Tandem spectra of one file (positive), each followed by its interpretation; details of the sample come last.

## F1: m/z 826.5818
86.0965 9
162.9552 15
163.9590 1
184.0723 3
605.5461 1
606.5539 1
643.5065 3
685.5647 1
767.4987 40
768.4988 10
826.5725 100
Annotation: Losses from the precursor: C3H9N to 767.4987. By mass alone: 86.0965 C5H12N+. Eluted at 6.7 min.

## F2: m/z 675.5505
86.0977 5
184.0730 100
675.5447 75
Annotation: Ion C37H76N2O6P+, likely [M+H]+ of C37H75N2O6P; structure open. (p = 0.94). Eluted at 5.9 min.

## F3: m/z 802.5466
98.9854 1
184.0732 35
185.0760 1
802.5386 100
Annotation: Ion C46H77NO8P+, likely [M+H]+ of C46H76NO8P; structure open. (p = 0.82). Eluted at 5.6 min.

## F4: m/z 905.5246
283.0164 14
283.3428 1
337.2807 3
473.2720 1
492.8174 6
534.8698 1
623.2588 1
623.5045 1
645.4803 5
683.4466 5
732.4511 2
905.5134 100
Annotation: Ion C47H79NaO13P+, likely [M+Na]+ of C47H79O13P; structure open. Likely class: Glycerophospholipids. (p = 0.81). Eluted at 5.4 min.

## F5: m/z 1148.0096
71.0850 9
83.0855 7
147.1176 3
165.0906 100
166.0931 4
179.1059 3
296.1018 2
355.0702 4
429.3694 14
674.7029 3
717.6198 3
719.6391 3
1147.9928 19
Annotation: By mass alone: 83.0855 C6H11+, 71.0850 C5H11+. Eluted at 8.9 min.

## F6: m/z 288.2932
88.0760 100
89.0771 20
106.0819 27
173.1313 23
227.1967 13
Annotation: The ion is C17H38NO2+. (p = 0.92). Eluted at 3.0 min.
Ranked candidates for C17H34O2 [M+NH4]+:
  FA 17:0, CCCCCCCCCCCCCCCCC(=O)O: 0.30
  Methyl hexadecanoate, CCCCCCCCCCCCCCCC(=O)OC: 0.17
  something else: 0.53

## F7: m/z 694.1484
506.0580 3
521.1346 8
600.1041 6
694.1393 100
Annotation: Ion C36H31N3O6P3+, likely [M+H]+ of C36H30N3O6P3; structure open. (p = 0.74). Eluted at 11.1 min.
Ranked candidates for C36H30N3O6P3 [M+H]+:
  c1ccc(OP2(Oc3ccccc3)=NP(Oc3ccccc3)(Oc3ccccc3)=NP(Oc3ccccc3)(Oc3ccccc3)=N2)cc1: 0.48
  something else: 0.52

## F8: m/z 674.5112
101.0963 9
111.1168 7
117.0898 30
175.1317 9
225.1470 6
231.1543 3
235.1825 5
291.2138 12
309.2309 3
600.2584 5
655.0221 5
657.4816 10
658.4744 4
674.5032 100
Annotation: Losses from the precursor: NH3 to 657.4816. By mass alone: 111.1168 C8H15+, 101.0963 C6H13O+. Eluted at 2.8 min.

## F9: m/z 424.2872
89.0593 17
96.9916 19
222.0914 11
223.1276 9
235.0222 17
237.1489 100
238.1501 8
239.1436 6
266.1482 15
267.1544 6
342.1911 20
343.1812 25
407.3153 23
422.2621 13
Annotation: By mass alone: 89.0593 C4H9O2+. Ranked ion formulas (unconfirmed): C27H38NO3+ (39% of fragment height). Eluted at 4.3 min.

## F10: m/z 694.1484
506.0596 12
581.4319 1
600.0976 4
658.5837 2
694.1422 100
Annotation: Tentative composition C36H31N3O6P3+. (p = 0.64). Eluted at 9.1 min.
Ranked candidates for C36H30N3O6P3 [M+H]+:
  c1ccc(OP2(Oc3ccccc3)=NP(Oc3ccccc3)(Oc3ccccc3)=NP(Oc3ccccc3)(Oc3ccccc3)=N2)cc1: 0.44
  something else: 0.56

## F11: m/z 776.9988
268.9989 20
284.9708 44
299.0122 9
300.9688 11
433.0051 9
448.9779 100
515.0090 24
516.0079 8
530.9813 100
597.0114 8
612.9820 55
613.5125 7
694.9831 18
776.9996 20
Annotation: Likely salt cluster ion: C16H27O20PNa9+. (p = 0.86). Eluted at 13.9 min.

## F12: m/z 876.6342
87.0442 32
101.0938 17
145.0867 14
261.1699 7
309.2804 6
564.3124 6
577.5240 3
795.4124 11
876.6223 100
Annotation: By mass alone: 145.0867 C7H13O3+, 87.0442 C4H7O2+. Eluted at 3.1 min.

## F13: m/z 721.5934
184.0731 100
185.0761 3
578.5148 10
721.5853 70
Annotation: Fragments: 578.5148 C36H68NO4+, 184.0731 C5H15NO4P+. Tentative composition C39H82N2O7P+. (p = 0.53). Eluted at 6.0 min.

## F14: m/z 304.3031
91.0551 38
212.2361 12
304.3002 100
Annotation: Peaks explained: 212.2361 C14H30N+, 91.0551 C7H7+. Benzododecinium, CCCCCCCCCCCC[N+](C)(C)Cc1ccccc1 or a close isomer (C21H38N, [M]+). (p = 0.96). Eluted at 13.5 min.
Ranked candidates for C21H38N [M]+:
  Benzododecinium, CCCCCCCCCCCC[N+](C)(C)Cc1ccccc1: 0.48
  something else: 0.52

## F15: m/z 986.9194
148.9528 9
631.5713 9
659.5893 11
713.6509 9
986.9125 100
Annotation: The ion is C63H120NO6+. A better scan would help confirm this. Eluted at 8.4 min.

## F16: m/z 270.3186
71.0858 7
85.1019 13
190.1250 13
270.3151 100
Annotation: Main product ions: 85.1019 C6H13+, 71.0858 C5H11+. The ion is C18H40N+. (p = 0.99). Eluted at 9.7 min.

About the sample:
MS platform: 6560 Q-TOF LC/MS
Preparation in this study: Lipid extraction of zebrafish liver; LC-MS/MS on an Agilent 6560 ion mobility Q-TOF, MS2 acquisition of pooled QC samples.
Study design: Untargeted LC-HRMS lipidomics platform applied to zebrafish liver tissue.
This injection: run type: pooled QC
Title: Lipidomics of zebrafish liver tissues
Repository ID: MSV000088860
